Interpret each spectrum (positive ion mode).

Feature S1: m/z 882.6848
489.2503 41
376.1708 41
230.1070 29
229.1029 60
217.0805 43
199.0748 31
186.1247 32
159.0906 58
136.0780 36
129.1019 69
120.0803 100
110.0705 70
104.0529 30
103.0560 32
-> Small ions: 120.0803 C8H10N+. Often a marker: 120.0803 (phenylalanine immonium); isomers are possible. Formula: undetermined. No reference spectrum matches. RT = 6.4 min

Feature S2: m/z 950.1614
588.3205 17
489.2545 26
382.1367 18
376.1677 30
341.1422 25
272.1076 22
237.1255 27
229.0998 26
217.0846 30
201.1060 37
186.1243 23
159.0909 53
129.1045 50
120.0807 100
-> Small ions: 120.0807 C8H10N+. Often a marker: 120.0807 (phenylalanine immonium); isomers are possible. Formula: undetermined. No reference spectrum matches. RT = 6.4 min

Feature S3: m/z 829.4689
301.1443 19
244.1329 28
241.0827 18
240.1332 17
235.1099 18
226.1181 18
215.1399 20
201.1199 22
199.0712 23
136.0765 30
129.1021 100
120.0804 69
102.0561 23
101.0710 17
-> Small ions: 136.0765 C8H10NO+, 120.0804 C8H10N+, 101.0710 C4H9N2O+. Often a marker: 136.0765 (tyrosine immonium), 120.0804 (phenylalanine immonium); isomers are possible. Formula: undetermined. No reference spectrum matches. RT = 6.4 min

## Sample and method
Species: Homo sapiens
MS platform: maXis
Material: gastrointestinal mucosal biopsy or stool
Method: aqueous extract, maXis
Data set: Human dataset
Keywords: Human, Gastrointestinal tract
